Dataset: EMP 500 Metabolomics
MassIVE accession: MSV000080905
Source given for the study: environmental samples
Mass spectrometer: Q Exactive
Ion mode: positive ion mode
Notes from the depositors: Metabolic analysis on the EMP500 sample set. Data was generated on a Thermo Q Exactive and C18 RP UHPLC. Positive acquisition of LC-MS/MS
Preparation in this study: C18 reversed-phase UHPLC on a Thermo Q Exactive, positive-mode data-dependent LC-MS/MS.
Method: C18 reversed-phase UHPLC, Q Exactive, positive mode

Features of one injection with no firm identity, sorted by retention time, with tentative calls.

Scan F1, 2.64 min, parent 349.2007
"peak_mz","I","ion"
"109.0648","999","C7H9O+"
"95.0491","621","C6H7O+"
"121.0648","561","C8H9O+"
"349.2011","523","C20H29O5+ precursor"
"93.0698","510","C7H9+"
"105.0698","491","C8H9+"
"81.0699","487","C6H9+"
"107.0491","466","C7H7O+"
"123.0803","427","C8H11O+"
"79.0544","415","C6H7+"
"331.1888","387","C20H27O4+"
"119.0854","384","C9H11+"
"67.0545","376","C5H7+"
"95.0855","354","C7H11+"
"149.0961","352","C10H13O+"
"91.0541","348","C7H7+"
"181.1220","347","C11H17O2+"
"161.0959","344","C11H13O+"
Best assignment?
Ion C20H29O5+, likely [M+H]+ of C20H28O5; structure open. (p = 0.83)

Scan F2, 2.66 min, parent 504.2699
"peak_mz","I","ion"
"110.0712","999","C5H8N3+"
"268.1286","865","C12H18N3O4+"
"504.2678","774","C26H38N3O7+ precursor"
"182.0923","759","C8H12N3O2+"
"262.1546","444","C14H20N3O2+"
"156.0768","434","C6H10N3O2+"
"222.1237","418","C11H16N3O2+"
"104.1069","411","C5H14NO+"
"109.0646","390","C7H9O+"
"86.0964","366","C5H12N+"
"458.2642","290","C25H36N3O5+"
"308.1591","236","C15H22N3O4+"
"440.2539","205","C25H34N3O4+"
"136.0864","187","C7H10N3+"
"81.0336","179","C5H5O+"
"81.0700","171","C6H9+"
"70.0653","166","C4H8N+"
"67.0545","154","C5H7+"
Best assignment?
Best ion formula, uncertain: C26H38N3O7+. (p = 0.56)

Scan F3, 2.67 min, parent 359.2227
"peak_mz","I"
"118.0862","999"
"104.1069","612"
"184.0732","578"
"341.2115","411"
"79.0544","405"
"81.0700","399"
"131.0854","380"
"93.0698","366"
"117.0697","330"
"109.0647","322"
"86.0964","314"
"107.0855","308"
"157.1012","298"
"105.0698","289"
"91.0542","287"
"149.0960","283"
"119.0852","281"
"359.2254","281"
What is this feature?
Mass differences fit H2O to 341.2115. Fragments with one fitting formula: 157.1012 C12H13+, 149.0960 C10H13O+, 131.0854 C10H11+, 119.0852 C9H11+, 118.0862 C5H12NO2+, 117.0697 C9H9+, 107.0855 C8H11+, 105.0698 C8H9+, 104.1069 C5H14NO+, 93.0698 C7H9+, 91.0542 C7H7+, 86.0964 C5H12N+, 81.0700 C6H9+, 79.0544 C6H7+. Commonly read as 104.1069 (choline), 91.0542 (benzyl or tropylium), though other structures fit.

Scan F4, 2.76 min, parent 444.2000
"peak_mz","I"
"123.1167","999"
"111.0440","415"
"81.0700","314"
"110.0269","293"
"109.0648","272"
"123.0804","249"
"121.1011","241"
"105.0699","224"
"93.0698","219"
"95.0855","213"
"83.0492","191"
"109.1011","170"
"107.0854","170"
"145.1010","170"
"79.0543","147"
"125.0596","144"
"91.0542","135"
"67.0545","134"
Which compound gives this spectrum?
Formula candidates: C24H30NO7+, score 0.59. Assuming C24H30NO7+: fragment formulas: 145.1010 C11H13+, 125.0596 C7H9O2+, 123.1167 C9H15+, 123.0804 C8H11O+, 121.1011 C9H13+, 111.0440 C6H7O2+, 109.1011 C8H13+, 109.0648 C7H9O+, 107.0854 C8H11+, 105.0699 C8H9+, 95.0855 C7H11+, 93.0698 C7H9+, 91.0542 C7H7+, 83.0492 C5H7O+, 81.0700 C6H9+, 79.0543 C6H7+, 67.0545 C5H7+.

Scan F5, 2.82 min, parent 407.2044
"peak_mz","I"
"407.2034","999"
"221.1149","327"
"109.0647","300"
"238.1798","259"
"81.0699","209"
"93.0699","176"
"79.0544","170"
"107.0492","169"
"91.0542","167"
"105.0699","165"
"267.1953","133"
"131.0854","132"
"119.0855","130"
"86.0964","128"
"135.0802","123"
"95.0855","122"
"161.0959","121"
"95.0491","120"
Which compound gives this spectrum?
Fragments with one fitting formula: 131.0854 C10H11+, 119.0855 C9H11+, 107.0492 C7H7O+, 105.0699 C8H9+, 95.0855 C7H11+, 95.0491 C6H7O+, 93.0699 C7H9+, 91.0542 C7H7+, 86.0964 C5H12N+, 81.0699 C6H9+, 79.0544 C6H7+. Commonly read as 91.0542 (benzyl or tropylium), though other structures fit.

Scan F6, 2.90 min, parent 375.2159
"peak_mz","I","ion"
"375.2150","999","C20H32NaO5+ precursor"
"109.0648","686","C7H9O+"
"81.0700","439","C6H9+"
"357.2051","418","C20H30NaO4+"
"93.0699","332","C7H9+"
"105.0698","323","C8H9+"
"79.0544","314","C6H7+"
"131.0855","309","C10H11+"
"91.0542","287","C7H7+"
"107.0491","269","C7H7O+"
"119.0855","263","C9H11+"
"95.0491","257","C6H7O+"
"149.0961","255","C10H13O+"
"135.0803","255","C9H11O+"
"161.0960","253","C11H13O+"
"117.0697","245","C9H9+"
"95.0855","235","C7H11+"
"107.0854","220","C8H11+"
Identity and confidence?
Ion C20H32NaO5+, likely [M+Na]+ of C20H32O5; structure open. Another ion of the same compound would help confirm this. (p = 0.81)

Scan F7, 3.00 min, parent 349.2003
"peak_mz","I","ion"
"349.1996","999","C20H29O5+ precursor"
"121.0647","791","C8H9O+"
"109.0647","618","C7H9O+"
"93.0698","595","C7H9+"
"81.0700","550","C6H9+"
"79.0543","431","C6H7+"
"95.0854","427","C7H11+"
"105.0698","426","C8H9+"
"107.0490","409","C7H7O+"
"331.1898","398","C20H27O4+"
"95.0490","397","C6H7O+"
"119.0855","396","C9H11+"
"147.0803","396","C10H11O+"
"121.1011","392","C9H13+"
"91.0541","383","C7H7+"
"131.0854","380","C10H11+"
"83.0492","358","C5H7O+"
"313.1794","346","C20H25O3+"
What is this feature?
Ion C20H29O5+, likely [M+H]+ of C20H28O5; structure open. (p = 0.84)

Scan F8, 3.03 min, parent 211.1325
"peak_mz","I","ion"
"179.1066","999","C11H15O2+"
"95.0491","547","C6H7O+"
"137.0960","407","C9H13O+"
"95.0854","123","C7H11+"
"151.1117","101","C10H15O+"
"180.1099","49",""
"169.1221","45","C10H17O2+"
"123.1167","25",""
Which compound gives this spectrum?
Ion formula C12H19O3+; adduct and structure open. A better scan would help confirm this. (p = 0.97)

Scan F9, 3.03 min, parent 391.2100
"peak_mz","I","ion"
"391.2092","999","C20H32NaO6+ precursor"
"145.1011","410","C11H13+"
"187.1116","346","C13H15O+"
"169.1011","322","C13H13+"
"155.1065","321","C9H15O2+"
"149.0233","285","C8H5O3+"
"109.0648","268","C7H9O+"
"91.0542","267","C7H7+"
"81.0700","261","C6H9+"
"107.0491","257","C7H7O+"
"131.0855","248","C10H11+"
"122.0269","227",""
"117.0698","216","C9H9+"
"79.0544","204","C6H7+"
"105.0698","195","C8H9+"
"133.0648","190","C9H9O+"
"93.0698","185","C7H9+"
"141.0697","168","C11H9+"
Annotation?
Ion C20H32NaO6+, likely [M+Na]+ of C20H32O6; structure open. Another ion of the same compound would help confirm this. (p = 0.89)

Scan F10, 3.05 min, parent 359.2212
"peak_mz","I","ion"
"81.0700","999","C6H9+"
"95.0855","717","C7H11+"
"137.1324","377","C10H17+"
"67.0545","349","C5H7+"
"109.0647","344","C7H9O+"
"93.0699","328","C7H9+"
"91.0541","319","C7H7+"
"155.1429","291","C10H19O+"
"79.0543","287","C6H7+"
"119.0854","281","C9H11+"
"105.0698","274","C8H9+"
"131.0854","269","C10H11+"
"117.0697","257","C9H9+"
"161.0959","250","C11H13O+"
"107.0855","231","C8H11+"
"129.0698","230","C10H9+"
"69.0701","230","C5H9+"
"341.2103","221","C22H29O3+"
What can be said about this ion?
Ion C22H31O4+, likely [M+H]+ of C22H30O4; structure open. (p = 0.85).
Structure candidates for C22H30O4 [M+H]+, most likely first: Canrenoic acid, CC12CCC(=O)C=C1C=CC1C2CCC2(C)C1CCC2(O)CCC(=O)O (0.20); CCC=CCC=CCC=CCC1C(=O)C=CC1C=CC(O)CCC(=O)O (0.03); something else (0.77)

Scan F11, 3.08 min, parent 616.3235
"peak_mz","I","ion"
"184.0732","999","C5H15NO4P+"
"104.1069","994","C5H14NO+"
"86.0965","257","C5H12N+"
"124.9996","90","C2H6O4P+"
"60.0812","74","C3H10N+"
"616.3232","47","C30H51NO10P+ precursor"
"185.0768","38",""
"105.1103","38",""
"598.3123","27",""
What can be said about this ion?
Tentatively the lipid LPC 22:6;O3 (C30H50NO10P, [M+H]+). (p = 0.67)

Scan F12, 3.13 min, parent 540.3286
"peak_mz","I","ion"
"104.1069","999","C5H14NO+"
"184.0732","945","C5H15NO4P+"
"86.0964","197","C5H12N+"
"522.3182","136","C25H49NO8P+"
"504.3077","67","C25H47NO7P+"
"124.9997","64","C2H6O4P+"
"60.0811","60","C3H10N+"
"105.1102","28",""
"185.0768","24",""
Which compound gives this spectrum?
Ion C25H51NO9P+, likely [M+H]+ of C25H50NO9P; structure open. Likely class: Glycerophospholipids. (p = 0.83)

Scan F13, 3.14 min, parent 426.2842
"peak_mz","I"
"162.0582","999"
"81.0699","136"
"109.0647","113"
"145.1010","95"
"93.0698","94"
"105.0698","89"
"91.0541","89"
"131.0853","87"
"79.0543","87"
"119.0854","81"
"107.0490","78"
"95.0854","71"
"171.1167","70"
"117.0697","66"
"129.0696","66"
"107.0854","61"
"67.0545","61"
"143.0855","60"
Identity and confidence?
Ion C23H40NO6+, likely [M+NH4]+ of C23H36O6; structure open. Some main peaks are unassigned, so the spectrum may be mixed.

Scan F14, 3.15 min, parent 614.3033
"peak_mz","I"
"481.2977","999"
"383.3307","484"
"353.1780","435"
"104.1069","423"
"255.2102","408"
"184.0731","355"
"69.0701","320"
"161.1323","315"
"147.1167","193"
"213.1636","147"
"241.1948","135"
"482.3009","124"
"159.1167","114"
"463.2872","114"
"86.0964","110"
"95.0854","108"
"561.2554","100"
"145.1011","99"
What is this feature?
Fragments with one fitting formula: 161.1323 C12H17+, 159.1167 C12H15+, 147.1167 C11H15+, 145.1011 C11H13+, 104.1069 C5H14NO+, 95.0854 C7H11+, 86.0964 C5H12N+, 69.0701 C5H9+. Commonly read as 104.1069 (choline), though other structures fit.

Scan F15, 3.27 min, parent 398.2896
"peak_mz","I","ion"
"327.2313","999","C22H31O2+"
"131.0854","531","C10H11+"
"95.0843","512",""
"81.0689","443","C6H9+"
"93.0687","421",""
"157.1011","391","C12H13+"
"79.0533","386","C6H7+"
"117.0697","386","C9H9+"
"119.0854","383","C9H11+"
"105.0698","381","C8H9+"
"145.1011","375","C11H13+"
"185.1323","362","C14H17+"
"171.1167","359","C13H15+"
"133.1010","337","C10H13+"
"143.0842","328",""
"129.0697","324","C10H9+"
"107.0854","321","C8H11+"
"91.0530","317",""
Identity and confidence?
Tentatively CCC(O)C=CC1C(O)CC(O)C1CC=CCC=CCCCCCC(=O)O or a related isomer (C22H36O5, [M+NH4]+). (p = 0.50)

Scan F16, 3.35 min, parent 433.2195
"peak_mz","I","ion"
"331.1510","999","C17H24NaO5+"
"273.1456","542","C15H22NaO3+"
"81.0699","450","C6H9+"
"79.0543","309","C6H7+"
"91.0540","260","C7H7+"
"109.0647","254","C7H9O+"
"93.0699","245","C7H9+"
"95.0854","232","C7H11+"
"291.1200","230","C14H20NaO5+"
"119.0856","216","C9H11+"
"105.0699","211","C8H9+"
"107.0491","207","C7H7O+"
"345.1668","203","C18H26NaO5+"
"67.0545","194","C5H7+"
"107.0856","192","C8H11+"
"147.0418","191","C7H8NaO2+"
"95.0492","187","C6H7O+"
"131.0855","186","C10H11+"
Best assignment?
Best ion formula, uncertain: C22H34NaO7+. (p = 0.88).
Structure candidates for C22H34O7 [M+Na]+, most likely first: Forskolin, C=CC1(C)CC(=O)C2(O)C(C)(O1)C(OC(C)=O)C(O)C1C(C)(C)CCC(O)C12C (0.11); something else (0.89)

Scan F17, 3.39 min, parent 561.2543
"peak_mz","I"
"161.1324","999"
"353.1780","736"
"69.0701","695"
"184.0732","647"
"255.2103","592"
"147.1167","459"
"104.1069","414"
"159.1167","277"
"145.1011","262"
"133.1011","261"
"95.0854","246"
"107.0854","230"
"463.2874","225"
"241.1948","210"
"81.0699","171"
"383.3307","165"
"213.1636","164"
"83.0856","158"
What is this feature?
Fragments with one fitting formula: 161.1324 C12H17+, 159.1167 C12H15+, 147.1167 C11H15+, 145.1011 C11H13+, 133.1011 C10H13+, 107.0854 C8H11+, 104.1069 C5H14NO+, 95.0854 C7H11+, 83.0856 C6H11+, 81.0699 C6H9+, 69.0701 C5H9+. Commonly read as 104.1069 (choline), though other structures fit.

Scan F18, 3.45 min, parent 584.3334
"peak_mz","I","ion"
"184.0733","999","C5H15NO4P+"
"104.1069","716","C5H14NO+"
"86.0964","199","C5H12N+"
"124.9998","69","C2H6O4P+"
"566.3235","64","C30H49NO7P+"
"60.0812","53","C3H10N+"
"185.0767","27",""
"548.3132","24",""
Which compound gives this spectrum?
Tentatively the lipid LPC 22:6;O (C30H50NO8P, [M+H]+). (p = 0.59)

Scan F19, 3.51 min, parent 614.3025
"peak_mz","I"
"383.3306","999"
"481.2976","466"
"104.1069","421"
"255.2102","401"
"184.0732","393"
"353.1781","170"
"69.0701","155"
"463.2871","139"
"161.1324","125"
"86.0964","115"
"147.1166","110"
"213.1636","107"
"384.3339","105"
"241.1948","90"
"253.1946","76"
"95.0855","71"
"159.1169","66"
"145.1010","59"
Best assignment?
Fragments with one fitting formula: 161.1324 C12H17+, 159.1169 C12H15+, 147.1166 C11H15+, 145.1010 C11H13+, 104.1069 C5H14NO+, 95.0855 C7H11+, 86.0964 C5H12N+, 69.0701 C5H9+. Commonly read as 104.1069 (choline), though other structures fit.

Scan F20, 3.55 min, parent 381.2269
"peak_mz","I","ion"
"151.1117","999","C10H15O+"
"81.0336","452","C5H5O+"
"95.0491","334","C6H7O+"
"69.0701","273","C5H9+"
"81.0700","212","C6H9+"
"93.0699","186","C7H9+"
"79.0543","178","C6H7+"
"67.0545","156","C5H7+"
"133.1011","143","C10H13+"
"83.0492","140","C5H7O+"
"105.0699","138","C8H9+"
"91.0542","129","C7H7+"
"95.0854","111","C7H11+"
"107.0855","108","C8H11+"
"129.0546","107","C6H9O3+"
"101.0597","106","C5H9O2+"
"203.1431","103","C14H19O+"
"109.0647","100","C7H9O+"
Best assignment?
Ion C21H33O6+, likely [M+H]+ of C21H32O6; structure open. (p = 0.82)

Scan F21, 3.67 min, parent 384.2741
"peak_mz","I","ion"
"99.0440","999","C5H7O2+"
"131.0701","646","C6H11O3+"
"71.0494","519","C4H7O+"
"101.0596","506","C5H9O2+"
"131.0854","327","C10H11+"
"81.0700","325","C6H9+"
"129.0545","307","C6H9O3+"
"93.0698","286","C7H9+"
"187.1479","273","C14H19+"
"117.0697","271","C9H9+"
"145.1011","270","C11H13+"
"91.0541","268","C7H7+"
"119.0854","241","C9H11+"
"79.0543","239","C6H7+"
"95.0854","228","C7H11+"
"105.0698","226","C8H9+"
"83.0492","219","C5H7O+"
"129.0697","217","C10H9+"
What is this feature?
Tentatively the lipid FA 20:4;O3 methyl ester (C21H34O5, [M+NH4]+). (p = 0.69)

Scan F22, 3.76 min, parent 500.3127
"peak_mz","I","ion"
"104.1069","999","C5H14NO+"
"184.0732","142","C5H15NO4P+"
"86.0964","133","C5H12N+"
"500.3123","92","C26H47NO6P+ precursor"
"124.9998","65","C2H6O4P+"
"60.0811","43","C3H10N+"
"105.1102","41",""
Best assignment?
Ion formula C26H47NO6P+; adduct and structure open. Likely class: Glycerophospholipids. (p = 0.97)

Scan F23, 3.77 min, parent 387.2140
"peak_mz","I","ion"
"387.2142","999","C21H32NaO5+ precursor"
"299.1611","216","C17H24NaO3+"
"161.0961","70","C11H13O+"
"117.0698","62","C9H9+"
"81.0700","58","C6H9+"
"93.0698","53","C7H9+"
"91.0542","52","C7H7+"
"119.0855","48","C9H11+"
"79.0543","46","C6H7+"
"133.1011","45","C10H13+"
"105.0699","42","C8H9+"
"131.0854","39","C10H11+"
"67.0546","39","C5H7+"
"139.0753","33","C8H11O2+"
"143.0855","32","C11H11+"
"109.0648","30","C7H9O+"
"95.0854","30","C7H11+"
"71.0494","30","C4H7O+"
Which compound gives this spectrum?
Best ion formula, uncertain: C21H32NaO5+. (p = 0.69)

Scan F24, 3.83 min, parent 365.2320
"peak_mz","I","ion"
"93.0698","999","C7H9+"
"81.0700","986","C6H9+"
"105.0698","762","C8H9+"
"67.0545","750","C5H7+"
"131.0854","747","C10H11+"
"101.0597","738","C5H9O2+"
"315.1951","717","C20H27O3+"
"79.0543","686","C6H7+"
"107.0490","678","C7H7O+"
"91.0542","660","C7H7+"
"95.0855","650","C7H11+"
"151.1116","624","C10H15O+"
"297.1842","621","C20H25O2+"
"119.0855","611","C9H11+"
"135.0804","600","C9H11O+"
"71.0858","598","C5H11+"
"365.2309","579","C21H33O5+ precursor"
"99.0440","573","C5H7O2+"
Best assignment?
Ion formula C21H33O5+; adduct and structure open. A better scan would help confirm this. (p = 0.97)

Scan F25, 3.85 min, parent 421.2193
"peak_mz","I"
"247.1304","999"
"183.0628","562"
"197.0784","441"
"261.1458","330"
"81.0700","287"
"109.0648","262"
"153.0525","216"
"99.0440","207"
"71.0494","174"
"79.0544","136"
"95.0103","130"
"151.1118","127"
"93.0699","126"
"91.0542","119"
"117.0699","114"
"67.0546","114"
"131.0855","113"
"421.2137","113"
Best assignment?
Fragments with one fitting formula: 151.1118 C10H15O+, 131.0855 C10H11+, 117.0699 C9H9+, 109.0648 C7H9O+, 99.0440 C5H7O2+, 93.0699 C7H9+, 91.0542 C7H7+, 81.0700 C6H9+, 79.0544 C6H7+, 71.0494 C4H7O+, 67.0546 C5H7+. Formula candidates: C21H34NaO7+, score 0.22.
